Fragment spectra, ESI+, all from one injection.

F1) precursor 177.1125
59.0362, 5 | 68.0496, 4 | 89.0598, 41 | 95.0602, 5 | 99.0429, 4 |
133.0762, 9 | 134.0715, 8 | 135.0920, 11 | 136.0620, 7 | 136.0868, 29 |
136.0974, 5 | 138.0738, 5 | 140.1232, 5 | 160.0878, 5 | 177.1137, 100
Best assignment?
Ion formula probably C9H13N4+. This scan alone may not settle the call. Eluted at 11.7 min.
Assigned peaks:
  m/z 68.0496 C4H6N+
  m/z 95.0602 C5H7N2+ (loss of C4H6N2)
  m/z 133.0762 C8H9N2+ (loss of CH4N2)
  m/z 134.0715 C7H8N3+ (loss of C2H5N)
  m/z 135.0920 C8H11N2+ (loss of CH2N2)
  m/z 136.0868 C7H10N3+ (loss of C2H3N)
  m/z 160.0878 C9H10N3+ (loss of NH3)
  m/z 177.1137 precursor

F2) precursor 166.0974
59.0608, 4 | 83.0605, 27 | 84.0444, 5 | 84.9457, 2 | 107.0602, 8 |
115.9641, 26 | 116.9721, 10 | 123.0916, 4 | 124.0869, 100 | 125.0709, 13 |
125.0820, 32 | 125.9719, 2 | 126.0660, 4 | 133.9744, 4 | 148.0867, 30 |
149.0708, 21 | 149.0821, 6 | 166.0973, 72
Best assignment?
Ion C8H12N3O+, likely [M+H]+ of C8H11N3O; structure open. Eluted at 11.7 min.
Possible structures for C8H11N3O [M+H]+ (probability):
  N-(2,5-dimethylpyrimidin-4-yl)acetamide, CC(=O)Nc1nc(C)ncc1C (in silico): 0.09
  CC(=O)Nc1cnc(C)nc1C (in silico): 0.04
  CC(=O)Nc1nc(C)cnc1C (in silico): 0.04
  something else: 0.83
Assigned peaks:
  m/z 59.0608 C2H7N2+
  m/z 83.0605 C4H7N2+ (loss of C4H5NO)
  m/z 84.0444 C4H6NO+ (loss of C4H6N2)
  m/z 107.0602 C6H7N2+ (loss of C2H5NO)
  m/z 124.0869 C6H10N3+ (loss of C2H2O)
  m/z 125.0709 C6H9N2O+ (loss of C2H3N)
  m/z 126.0660 C5H8N3O+ (loss of C3H4)
  m/z 148.0867 C8H10N3+ (loss of H2O)
  m/z 149.0708 C8H9N2O+ (loss of NH3)
  m/z 166.0973 precursor

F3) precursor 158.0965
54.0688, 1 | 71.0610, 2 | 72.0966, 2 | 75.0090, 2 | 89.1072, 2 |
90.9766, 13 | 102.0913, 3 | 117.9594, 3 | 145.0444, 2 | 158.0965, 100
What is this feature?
Reads as inorganic or metal-containing ion. This scan alone may not settle the call. Eluted at 11.7 min.

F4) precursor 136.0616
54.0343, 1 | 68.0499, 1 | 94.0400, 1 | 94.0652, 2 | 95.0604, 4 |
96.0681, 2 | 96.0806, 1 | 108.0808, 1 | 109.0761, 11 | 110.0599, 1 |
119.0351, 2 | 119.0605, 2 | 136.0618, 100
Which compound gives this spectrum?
The ion is C5H6N5+. Eluted at 11.7 min.

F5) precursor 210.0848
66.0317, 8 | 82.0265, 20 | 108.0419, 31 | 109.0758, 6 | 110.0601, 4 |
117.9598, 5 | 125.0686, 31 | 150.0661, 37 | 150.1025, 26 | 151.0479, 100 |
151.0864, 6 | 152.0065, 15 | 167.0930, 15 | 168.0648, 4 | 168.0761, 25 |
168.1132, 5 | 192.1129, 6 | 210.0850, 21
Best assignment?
Ion formula probably C7H13N3NaO3+. Eluted at 11.7 min.
Possible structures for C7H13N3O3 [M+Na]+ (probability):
  CC(=O)NC(=O)NC(C)NC(C)=O (in silico): 0.17
  something else: 0.83
Assigned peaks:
  m/z 66.0317 C2H5NNa+
  m/z 82.0265 C2H5NNaO+
  m/z 108.0419 C4H7NNaO+
  m/z 109.0758 C6H9N2+
  m/z 110.0601 C6H8NO+
  m/z 125.0686 C4H10N2NaO+ (loss of C3H3NO2)
  m/z 150.0661 C7H8N3O+ (loss of H5NaO2)
  m/z 151.0479 C5H8N2NaO2+ (loss of C2H5NO)
  m/z 152.0065 C3H3N3NaO3+ (loss of C4H10)
  m/z 168.0761 C7H10N3O2+ (loss of H3NaO)
  m/z 210.0850 precursor

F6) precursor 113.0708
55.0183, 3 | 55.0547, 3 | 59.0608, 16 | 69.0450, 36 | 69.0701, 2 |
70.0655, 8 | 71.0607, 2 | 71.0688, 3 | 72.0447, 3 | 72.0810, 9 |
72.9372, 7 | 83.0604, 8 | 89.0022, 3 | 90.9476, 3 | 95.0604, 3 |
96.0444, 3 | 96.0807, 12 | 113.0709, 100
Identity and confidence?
Ion C5H9N2O+, likely [M+H]+ of C5H8N2O; structure open. Eluted at 11.7 min.
Possible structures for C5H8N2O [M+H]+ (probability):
  OCCn1ccnc1: 0.18
  something else: 0.82
Assigned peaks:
  m/z 55.0183 C3H3O+ (loss of C2H6N2)
  m/z 55.0547 C4H7+ (loss of CH2N2O)
  m/z 59.0608 C2H7N2+ (loss of C3H2O)
  m/z 69.0450 C3H5N2+ (loss of C2H4O)
  m/z 70.0655 C4H8N+ (loss of HNCO)
  m/z 71.0607 C3H7N2+ (loss of C2H2O)
  m/z 72.0447 C3H6NO+ (loss of C2H3N)
  m/z 83.0604 C4H7N2+ (loss of CH2O)
  m/z 95.0604 C5H7N2+ (loss of H2O)
  m/z 96.0444 C5H6NO+ (loss of NH3)
  m/z 113.0709 precursor

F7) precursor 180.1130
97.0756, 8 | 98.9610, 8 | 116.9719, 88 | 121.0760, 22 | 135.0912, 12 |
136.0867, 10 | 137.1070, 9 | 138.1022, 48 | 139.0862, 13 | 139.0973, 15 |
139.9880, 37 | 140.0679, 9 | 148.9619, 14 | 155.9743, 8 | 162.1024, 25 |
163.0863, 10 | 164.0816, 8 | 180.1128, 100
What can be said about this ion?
Ion formula probably C9H14N3O+. Eluted at 11.8 min.

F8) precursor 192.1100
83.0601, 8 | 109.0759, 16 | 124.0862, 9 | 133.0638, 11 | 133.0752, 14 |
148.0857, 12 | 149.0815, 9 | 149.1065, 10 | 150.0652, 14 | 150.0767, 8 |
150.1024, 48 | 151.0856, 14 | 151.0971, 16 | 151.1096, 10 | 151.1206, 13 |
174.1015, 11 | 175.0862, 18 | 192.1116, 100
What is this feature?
By mass alone: 150.1024 C8H12N3+, 109.0759 C6H9N2+, 83.0601 C4H7N2+. No formula scored well. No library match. Eluted at 11.8 min.

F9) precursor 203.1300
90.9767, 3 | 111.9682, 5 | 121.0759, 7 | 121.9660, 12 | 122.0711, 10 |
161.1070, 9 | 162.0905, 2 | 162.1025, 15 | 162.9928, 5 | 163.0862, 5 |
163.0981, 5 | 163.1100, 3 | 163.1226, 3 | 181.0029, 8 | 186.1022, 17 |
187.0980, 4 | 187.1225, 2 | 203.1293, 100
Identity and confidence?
Ion formula probably C11H15N4+. Eluted at 11.8 min.
Assigned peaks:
  m/z 121.0759 C7H9N2+ (loss of C4H6N2)
  m/z 122.0711 C6H8N3+ (loss of C5H7N)
  m/z 161.1070 C10H13N2+ (loss of CH2N2)
  m/z 162.0905 C8H10N4+•
  m/z 162.1025 C9H12N3+ (loss of C2H3N)
  m/z 163.0981 C8H11N4+ (loss of C3H4)
  m/z 163.1100 C9H13N3+•
  m/z 163.1226 C10H15N2+ (loss of CN2)
  m/z 186.1022 C11H12N3+ (loss of NH3)
  m/z 187.0980 C10H11N4+ (loss of CH4)
  m/z 203.1293 precursor

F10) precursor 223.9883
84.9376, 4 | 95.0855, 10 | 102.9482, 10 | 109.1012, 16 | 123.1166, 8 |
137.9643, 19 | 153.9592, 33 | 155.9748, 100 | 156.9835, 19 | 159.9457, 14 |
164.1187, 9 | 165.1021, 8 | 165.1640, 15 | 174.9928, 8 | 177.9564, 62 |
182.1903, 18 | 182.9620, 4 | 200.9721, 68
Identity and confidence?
Reads as inorganic or metal-containing ion. Eluted at 11.8 min.

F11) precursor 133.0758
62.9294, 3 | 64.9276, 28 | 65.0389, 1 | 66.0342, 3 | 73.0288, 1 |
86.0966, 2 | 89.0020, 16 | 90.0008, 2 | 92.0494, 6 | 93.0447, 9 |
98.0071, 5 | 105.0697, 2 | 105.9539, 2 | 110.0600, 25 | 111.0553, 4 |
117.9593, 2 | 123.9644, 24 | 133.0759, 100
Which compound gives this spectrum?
Ion formula probably C8H9N2+. The call may need more than this one scan. Eluted at 11.8 min.

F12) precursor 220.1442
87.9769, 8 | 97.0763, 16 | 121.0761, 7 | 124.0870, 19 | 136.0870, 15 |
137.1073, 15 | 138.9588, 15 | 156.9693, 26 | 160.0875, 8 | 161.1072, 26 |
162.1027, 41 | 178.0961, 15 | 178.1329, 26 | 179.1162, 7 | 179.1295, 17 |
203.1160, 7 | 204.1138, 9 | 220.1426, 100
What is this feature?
Precursor loses C2H2O to 178.1329, C3H6 to 178.0961. By mass alone: 162.1027 C9H12N3+, 161.1072 C10H13N2+, 137.1073 C8H13N2+, 136.0870 C7H10N3+, 124.0870 C6H10N3+, 121.0761 C7H9N2+, 97.0763 C5H9N2+. No formula scored well. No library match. Eluted at 11.8 min.

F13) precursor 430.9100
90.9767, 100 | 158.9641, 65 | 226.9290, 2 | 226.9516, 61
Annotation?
Reads as inorganic or metal-containing ion. Eluted at 11.8 min.

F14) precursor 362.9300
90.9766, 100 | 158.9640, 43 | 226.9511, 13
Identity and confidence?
Probably not a sample metabolite as such: salt cluster ion, C2H9O10SNa6+. Eluted at 11.8 min.

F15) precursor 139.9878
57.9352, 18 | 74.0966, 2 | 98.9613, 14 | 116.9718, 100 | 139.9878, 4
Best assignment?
Reads as inorganic or metal-containing ion. This scan alone may not settle the call. Eluted at 11.8 min.

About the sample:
Organism: Mus musculus
MS platform: Q Exactive
Preparation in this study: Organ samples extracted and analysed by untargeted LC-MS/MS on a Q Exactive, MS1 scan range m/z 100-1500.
Material: brain
Sex: female
Study: ABX 3D Mouse Plates 22-28
